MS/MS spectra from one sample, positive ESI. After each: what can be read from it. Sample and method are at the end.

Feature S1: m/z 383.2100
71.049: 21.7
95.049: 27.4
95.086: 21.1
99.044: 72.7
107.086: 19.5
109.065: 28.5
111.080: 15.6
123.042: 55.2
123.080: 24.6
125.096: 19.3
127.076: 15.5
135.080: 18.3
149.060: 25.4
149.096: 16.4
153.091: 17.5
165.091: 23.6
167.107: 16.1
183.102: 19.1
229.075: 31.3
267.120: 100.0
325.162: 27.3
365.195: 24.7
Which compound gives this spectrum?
Small ions: 107.086 C8H11+, 95.086 C7H11+, 71.049 C4H7O+. No formula scored well. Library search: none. It comes off at 2.5 min.

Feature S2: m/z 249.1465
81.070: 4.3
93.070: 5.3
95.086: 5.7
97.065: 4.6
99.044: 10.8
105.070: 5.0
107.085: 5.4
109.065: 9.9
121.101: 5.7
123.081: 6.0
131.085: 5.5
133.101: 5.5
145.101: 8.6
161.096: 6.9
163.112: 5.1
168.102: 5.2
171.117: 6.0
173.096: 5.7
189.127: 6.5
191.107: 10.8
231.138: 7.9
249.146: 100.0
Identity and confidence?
Small ions: 171.117 C13H15+, 131.085 C10H11+, 107.085 C8H11+, 95.086 C7H11+, 93.070 C7H9+, 81.070 C6H9+. No formula scored well. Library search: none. It comes off at 2.5 min.

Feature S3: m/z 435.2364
59.050: 8.4 [C3H7O+]
73.029: 21.9 [C3H5O2+]
80.055: 19.7
87.044: 13.4 [C4H7O2+]
89.060: 81.7 [C4H9O2+]
99.044: 7.9 [C5H7O2+]
102.068: 14.7
109.065: 6.5 [C7H9O+]
111.080: 6.6 [C7H11O+]
123.044: 7.2 [C7H7O2+]
123.081: 9.8
124.081: 7.7
125.096: 9.5
133.086: 47.4 [C6H13O3+]
151.075: 6.9 [C9H11O2+]
153.091: 6.8 [C9H13O2+]
167.070: 10.7 [C9H11O3+]
177.112: 17.2 [C8H17O4+]
181.049: 9.4 [C9H9O4+]
209.081: 10.2 [C11H13O4+]
249.112: 8.8 [C14H17O4+]
435.234: 100.0 [C22H36NaO7+ (precursor)]
Best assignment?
Best ion formula, uncertain: C22H36NaO7+. Another ion of the same compound would help confirm this. It comes off at 2.5 min.

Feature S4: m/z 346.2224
59.050: 14.7 [C3H7O+]
60.045: 100.0
71.049: 10.8 [C4H7O+]
81.070: 6.8 [C6H9+]
95.086: 7.9 [C7H11+]
99.080: 7.9 [C6H11O+]
107.086: 18.8 [C8H11+]
123.080: 9.4
125.060: 7.9 [C7H9O2+]
125.096: 26.5
127.112: 8.8 [C8H15O+]
142.123: 8.2
143.107: 16.7 [C8H15O2+]
155.107: 14.0 [C9H15O2+]
160.133: 10.2 [C8H18NO2+]
173.117: 8.0 [C9H17O3+]
211.133: 11.6 [C12H19O3+]
225.112: 10.5
275.200: 7.8
293.174: 9.5 [C17H25O4+ loss of 2 H2O + NH3]
293.211: 9.2
311.185: 12.8 [C17H27O5+ loss of H2O + NH3]
What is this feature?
Best ion formula, uncertain: C17H32NO6+. It comes off at 2.5 min.

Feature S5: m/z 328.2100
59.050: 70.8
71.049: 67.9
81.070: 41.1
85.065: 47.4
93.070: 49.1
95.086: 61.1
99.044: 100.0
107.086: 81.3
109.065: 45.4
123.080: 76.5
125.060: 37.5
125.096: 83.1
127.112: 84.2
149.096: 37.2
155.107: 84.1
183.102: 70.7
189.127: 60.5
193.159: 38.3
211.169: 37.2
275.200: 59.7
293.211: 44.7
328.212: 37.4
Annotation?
Small ions: 107.086 C8H11+, 95.086 C7H11+, 93.070 C7H9+, 81.070 C6H9+, 71.049 C4H7O+, 59.050 C3H7O+. Candidate ion formulas, none certain: C17H30NO5+ 0.15. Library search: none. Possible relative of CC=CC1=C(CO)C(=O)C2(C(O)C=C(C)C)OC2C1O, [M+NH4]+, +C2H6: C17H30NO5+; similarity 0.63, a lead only. It comes off at 2.6 min.

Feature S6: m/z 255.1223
71.049: 7.1 [C4H7O+]
81.070: 2.5
85.029: 4.1 [C4H5O2+]
93.070: 2.0
95.049: 2.2
95.086: 3.7
99.044: 6.6 [C5H7O2+]
105.034: 19.2 [C7H5O+]
107.086: 2.0
121.028: 3.0
123.080: 4.6
141.091: 6.3 [C8H13O2+]
149.060: 100.0 [C9H9O2+]
150.063: 10.8
151.075: 2.7
169.086: 19.8 [C9H13O3+ loss of C4H6O2]
170.089: 2.0
179.070: 2.5
209.154: 3.2
Identity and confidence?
Tentatively 2-[2-(2-hydroxyethoxy)ethoxy]ethyl benzoate, O=C(OCCOCCOCCO)c1ccccc1 (C13H18O5, [M+H]+). Likely class: Benzene and substituted derivatives. It comes off at 2.6 min.
Ranked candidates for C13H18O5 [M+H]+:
2-[2-(2-hydroxyethoxy)ethoxy]ethyl benzoate, O=C(OCCOCCOCCO)c1ccccc1, p=0.62
something else, p=0.38

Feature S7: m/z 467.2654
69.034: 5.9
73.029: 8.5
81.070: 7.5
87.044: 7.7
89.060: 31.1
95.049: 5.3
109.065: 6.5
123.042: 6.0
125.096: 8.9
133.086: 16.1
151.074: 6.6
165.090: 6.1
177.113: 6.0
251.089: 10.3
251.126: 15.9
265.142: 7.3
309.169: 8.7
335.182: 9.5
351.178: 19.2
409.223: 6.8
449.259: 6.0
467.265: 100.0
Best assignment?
Small ions: 89.060 C4H9O2+, 87.044 C4H7O2+, 81.070 C6H9+, 73.029 C3H5O2+. No formula scored well. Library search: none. It comes off at 2.6 min.

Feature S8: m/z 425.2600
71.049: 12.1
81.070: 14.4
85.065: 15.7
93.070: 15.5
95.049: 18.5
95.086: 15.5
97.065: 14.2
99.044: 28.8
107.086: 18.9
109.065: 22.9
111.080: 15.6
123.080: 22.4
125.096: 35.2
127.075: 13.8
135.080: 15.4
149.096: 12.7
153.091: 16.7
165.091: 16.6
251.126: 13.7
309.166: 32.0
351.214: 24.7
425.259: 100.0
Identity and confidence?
Small ions: 107.086 C8H11+, 95.086 C7H11+, 93.070 C7H9+, 81.070 C6H9+. No formula scored well. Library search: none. It comes off at 2.6 min.

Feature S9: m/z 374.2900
59.050: 40.5 [C3H7O+]
71.049: 29.5 [C4H7O+]
81.070: 20.1 [C6H9+]
85.065: 19.3 [C5H9O+]
93.070: 19.4 [C7H9+]
95.086: 20.2 [C7H11+]
97.065: 22.7 [C6H9O+]
99.044: 100.0 [C5H7O2+]
107.086: 46.0 [C8H11+]
109.065: 21.9 [C7H9O+]
111.080: 28.0 [C7H11O+]
123.080: 25.9
125.096: 76.7
127.112: 20.6 [C8H15O+]
141.091: 19.5 [C8H13O2+]
143.107: 56.2 [C8H15O2+]
153.091: 25.5 [C9H13O2+]
155.107: 24.6 [C9H15O2+]
211.133: 21.1
275.200: 19.2 [C18H27O2+ loss of C2H13NO3]
293.211: 21.4 [C18H29O3+ loss of C2H11NO2]
333.062: 31.6
Identity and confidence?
Ion C20H40NO5+, likely [M+NH4]+ of C20H36O5; structure open. A better scan would help confirm this. It comes off at 2.6 min.

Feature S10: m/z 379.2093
59.050: 57.3 [C3H7O+]
71.049: 9.5 [C4H7O+]
81.070: 12.0 [C6H9+]
83.049: 12.3 [C5H7O+]
93.070: 11.9 [C7H9+]
95.086: 14.2 [C7H11+]
99.044: 14.6 [C5H7O2+]
101.060: 9.3 [C5H9O2+]
107.086: 15.0 [C8H11+]
109.065: 16.7 [C7H9O+]
111.080: 10.5 [C7H11O+]
121.101: 9.3
123.080: 11.1
125.060: 9.5 [C7H9O2+]
125.096: 20.7
135.080: 10.9 [C9H11O+]
143.107: 10.5 [C8H15O2+]
153.091: 9.9 [C9H13O2+]
209.117: 22.8 [C12H17O3+]
263.125: 59.8 [C13H20NaO4+]
321.167: 19.0 [C16H26NaO5+ loss of C3H6O]
379.210: 100.0 [C19H32NaO6+ (precursor)]
What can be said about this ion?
Best ion formula, uncertain: C19H32NaO6+. Another ion of the same compound would help confirm this. It comes off at 2.6 min.

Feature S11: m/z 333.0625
71.049: 6.0 [C4H7O+]
81.070: 5.9 [C6H9+]
99.044: 8.4 [C5H7O2+]
105.034: 6.5 [C7H5O+]
107.086: 7.7 [C8H11+]
109.065: 12.4 [C7H9O+]
123.080: 6.4
125.096: 14.0
127.075: 5.7 [C7H11O2+]
127.112: 5.4
137.060: 10.5 [C8H9O2+]
149.060: 48.1 [C9H9O2+]
150.063: 7.0
155.107: 6.8
167.070: 9.8 [C9H11O3+]
175.112: 5.4
183.102: 11.2 [C11H14NNa+•]
269.174: 10.9
279.195: 13.9
297.205: 7.0
299.148: 5.5
333.063: 100.0 [C12H14N4NaO4S+ (precursor)]
Identity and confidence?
[M+Na]+ of C12H14N4O4S; probably Sulfadimethoxine, COc1cc(NS(=O)(=O)c2ccc(N)cc2)nc(OC)n1 or a near isomer. Another ion of the same compound would help confirm this. It comes off at 2.6 min.

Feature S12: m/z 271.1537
57.034: 6.0 [C3H5O+]
67.055: 10.0 [C5H7+]
81.070: 13.6 [C6H9+]
83.049: 5.6 [C5H7O+]
91.054: 11.3 [C7H7+]
93.070: 9.1 [C7H9+]
99.080: 10.1 [C6H11O+]
105.070: 8.7 [C8H9+]
107.085: 15.9 [C8H11+]
109.065: 7.5 [C7H9O+]
109.101: 27.0 [C8H13+]
123.117: 6.0 [C9H15+]
127.075: 11.4 [C7H11O2+]
133.101: 47.1 [C10H13+]
139.075: 24.1 [C8H11O2+]
149.096: 8.6 [C10H13O+]
151.075: 10.9 [C9H11O2+]
151.112: 31.4 [C10H15O+]
219.138: 16.5
237.148: 100.0
253.143: 9.9 [C14H21O4+ loss of H2O]
271.154: 22.4 [C14H23O5+ (precursor)]
What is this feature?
Best ion formula, uncertain: C14H23O5+. A better scan would help confirm this. It comes off at 2.6 min.

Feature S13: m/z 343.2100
59.050: 100.0 [C3H7O+]
81.070: 12.5 [C6H9+]
83.049: 13.4 [C5H7O+]
95.049: 12.3 [C6H7O+]
95.086: 14.1 [C7H11+]
99.044: 42.7 [C5H7O2+]
101.060: 16.3 [C5H9O2+]
105.034: 19.4 [C7H5O+]
107.086: 18.7 [C8H11+]
109.065: 18.5 [C7H9O+]
123.080: 19.0
125.096: 19.4
127.075: 35.8 [C7H11O2+]
135.080: 14.9 [C9H11O+]
141.091: 12.5 [C8H13O2+]
153.091: 12.3 [C9H13O2+]
163.075: 29.0 [C10H11O2+]
163.112: 12.1 [C11H15O+]
183.102: 13.6 [C10H15O3+]
209.117: 18.4 [C12H17O3+]
291.195: 15.3
309.169: 25.8 [C17H25O5+ loss of CH6O]
What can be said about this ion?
Best ion formula, uncertain: C18H31O6+. It comes off at 2.6 min.

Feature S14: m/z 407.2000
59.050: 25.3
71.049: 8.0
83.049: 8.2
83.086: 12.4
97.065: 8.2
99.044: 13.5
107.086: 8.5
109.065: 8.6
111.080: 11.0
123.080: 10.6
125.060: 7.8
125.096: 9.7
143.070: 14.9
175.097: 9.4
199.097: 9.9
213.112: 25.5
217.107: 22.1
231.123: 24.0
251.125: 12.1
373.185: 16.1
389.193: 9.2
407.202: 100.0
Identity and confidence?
Small ions: 107.086 C8H11+, 83.086 C6H11+, 71.049 C4H7O+, 59.050 C3H7O+. Candidate ion formulas, none certain: C17H31N2O9+ 0.19. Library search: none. It comes off at 2.6 min.

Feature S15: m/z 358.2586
59.050: 48.1 [C3H7O+]
71.049: 60.7 [C4H7O+]
81.070: 41.4 [C6H9+]
93.070: 45.2 [C7H9+]
95.049: 46.1 [C6H7O+]
95.085: 56.3 [C7H11+]
97.065: 41.8 [C6H9O+]
99.044: 100.0 [C5H7O2+]
107.085: 51.3 [C8H11+]
109.065: 49.5 [C7H9O+]
111.080: 58.4 [C7H11O+]
123.080: 56.4
125.096: 66.0
153.091: 56.9 [C9H13O2+]
165.091: 50.8 [C10H13O2+]
167.107: 52.4 [C10H15O2+]
183.102: 98.8 [C10H15O3+]
195.101: 54.2 [C11H15O3+]
277.179: 47.9 [C17H25O3+ loss of C2H11NO2]
295.190: 68.5 [C17H27O4+ loss of C2H9NO]
305.174: 48.6
323.185: 69.4
Which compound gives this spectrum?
Ion C19H36NO5+, likely [M+NH4]+ of C19H32O5; structure open. A better scan would help confirm this. It comes off at 2.6 min.

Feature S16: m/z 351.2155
93.070: 7.0 [C7H9+]
95.086: 7.2 [C7H11+]
99.044: 24.4 [C5H7O2+]
99.080: 5.1 [C6H11O+]
101.060: 8.4 [C5H9O2+]
107.086: 6.7 [C8H11+]
109.065: 15.2 [C7H9O+]
123.080: 6.2
125.096: 5.9
127.075: 5.9 [C7H11O2+]
135.080: 6.3 [C9H11O+]
145.101: 5.2 [C11H13+]
149.096: 5.9 [C10H13O+]
153.091: 18.0 [C9H13O2+]
165.091: 7.3 [C10H13O2+]
167.107: 5.3 [C10H15O2+]
183.101: 10.8 [C10H15O3+]
193.122: 5.1 [C12H17O2+]
195.101: 5.6 [C11H15O3+]
245.117: 10.4
333.205: 6.5 [C20H29O4+ loss of H2O]
351.214: 100.0 [C20H31O5+ (precursor)]
Identity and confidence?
Ion C20H31O5+, likely [M+H]+ of C20H30O5; structure open. It comes off at 2.6 min.

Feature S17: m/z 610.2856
69.034: 10.9 [C4H5O+]
85.029: 7.3 [C4H5O2+]
87.044: 9.5 [C4H7O2+]
97.028: 13.5 [C5H5O2+]
107.049: 5.8 [C7H7O+]
115.039: 22.6 [C5H7O3+]
133.049: 14.5 [C5H9O4+]
150.076: 5.3 [C5H12NO4+]
197.060: 6.2 [C13H9O2+]
211.075: 34.5 [C14H11O2+]
225.091: 8.1 [C15H13O2+]
235.076: 6.9 [C16H11O2+]
277.086: 3.6
281.153: 100.0 [C19H21O2+]
282.156: 20.5
299.164: 7.9 [C19H23O3+]
305.153: 17.9 [C21H21O2+]
323.164: 7.8 [C21H23O3+]
347.164: 17.4
348.167: 3.7
377.174: 5.4
447.348: 4.8
What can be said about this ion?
Tentatively Aceroside III, OCC1(O)COC(OCC2OC(OC3CCCCc4ccc(O)c(c4)Oc4ccc(cc4)CC3)C(O)C(O)C2O)C1O or a related isomer (C30H40O12, [M+NH4]+). It comes off at 2.6 min.
Ranked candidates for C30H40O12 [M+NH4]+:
Aceroside III, OCC1(O)COC(OCC2OC(OC3CCCCc4ccc(O)c(c4)Oc4ccc(cc4)CC3)C(O)C(O)C2O)C1O, p=0.34
OCC1(O)COC(OCC2OC(OC3CCCCc4ccc(O)c(c4)Oc4cccc(c4)CC3)C(O)C(O)C2O)C1O, p=0.13
something else, p=0.53

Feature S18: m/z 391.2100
59.050: 22.7 [C3H7O+]
71.049: 4.7 [C4H7O+]
71.086: 4.5 [C5H11+]
81.070: 4.7 [C6H9+]
83.049: 4.2 [C5H7O+]
83.086: 5.7 [C6H11+]
95.049: 5.1 [C6H7O+]
95.086: 4.5 [C7H11+]
97.065: 4.2 [C6H9O+]
99.044: 8.5 [C5H7O2+]
107.086: 6.8 [C8H11+]
109.065: 5.5 [C7H9O+]
111.080: 4.8 [C7H11O+]
123.080: 6.1
125.096: 8.8
141.091: 4.4 [C8H13O2+]
143.070: 5.6 [C7H11O3+]
149.023: 26.2 [C8H5O3+]
199.096: 4.4 [C10H15O4+]
213.112: 8.9 [C11H17O4+]
373.198: 12.4
391.211: 100.0 [C22H31O6+ (precursor)]
Annotation?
Ion C22H31O6+, likely [M+H]+ of C22H30O6; structure open. A better scan would help confirm this. It comes off at 2.6 min.

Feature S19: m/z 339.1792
71.049: 39.4 [C4H7O+]
93.070: 46.2 [C7H9+]
95.049: 60.9 [C6H7O+]
95.086: 50.9 [C7H11+]
97.065: 50.1 [C6H9O+]
99.044: 100.0 [C5H7O2+]
101.060: 90.9 [C5H9O2+]
107.086: 59.1 [C8H11+]
109.065: 57.5 [C7H9O+]
109.101: 40.8 [C8H13+]
111.080: 61.3 [C7H11O+]
123.080: 72.0
125.060: 56.6 [C7H9O2+]
125.096: 71.0
135.080: 45.3 [C9H11O+]
141.091: 40.8 [C8H13O2+]
143.107: 42.9 [C8H15O2+]
153.091: 61.6 [C9H13O2+]
155.107: 57.5 [C9H15O2+]
165.091: 57.0 [C10H13O2+]
183.102: 58.3 [C10H15O3+]
305.173: 73.7
Identity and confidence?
Best ion formula, uncertain: C18H27O6+. A better scan would help confirm this. It comes off at 2.6 min.

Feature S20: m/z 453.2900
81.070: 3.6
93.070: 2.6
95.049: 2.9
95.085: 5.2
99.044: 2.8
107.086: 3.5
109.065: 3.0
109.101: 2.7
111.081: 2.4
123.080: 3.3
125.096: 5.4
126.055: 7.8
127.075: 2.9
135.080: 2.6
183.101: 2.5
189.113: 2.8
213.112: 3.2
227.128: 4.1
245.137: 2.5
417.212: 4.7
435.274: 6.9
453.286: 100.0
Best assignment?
Small ions: 109.101 C8H13+, 107.086 C8H11+, 95.085 C7H11+, 93.070 C7H9+, 81.070 C6H9+. No formula scored well. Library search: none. It comes off at 2.6 min.

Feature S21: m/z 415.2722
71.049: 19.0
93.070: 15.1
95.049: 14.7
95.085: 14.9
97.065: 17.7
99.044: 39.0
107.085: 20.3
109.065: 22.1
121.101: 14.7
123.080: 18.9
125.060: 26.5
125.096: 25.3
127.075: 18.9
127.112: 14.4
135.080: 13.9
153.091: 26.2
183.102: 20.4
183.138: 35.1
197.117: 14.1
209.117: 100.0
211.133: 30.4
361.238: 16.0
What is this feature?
Small ions: 107.085 C8H11+, 95.085 C7H11+, 93.070 C7H9+, 71.049 C4H7O+. No formula scored well. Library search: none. It comes off at 2.7 min.

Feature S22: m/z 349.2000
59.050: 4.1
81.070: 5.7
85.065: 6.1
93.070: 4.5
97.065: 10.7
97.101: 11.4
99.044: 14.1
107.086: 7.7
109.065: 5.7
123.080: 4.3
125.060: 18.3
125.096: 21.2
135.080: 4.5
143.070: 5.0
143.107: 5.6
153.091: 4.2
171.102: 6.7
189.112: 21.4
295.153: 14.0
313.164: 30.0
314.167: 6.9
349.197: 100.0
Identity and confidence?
Small ions: 107.086 C8H11+, 97.101 C7H13+, 93.070 C7H9+, 81.070 C6H9+, 59.050 C3H7O+. No formula scored well. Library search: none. It comes off at 2.7 min.

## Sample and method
Organism or sample type: Homo sapiens
Mass spectrometer: Q Exactive
Material: arm skin swab
Time: day 6
Extract: ethanol-water (9:1)
Method: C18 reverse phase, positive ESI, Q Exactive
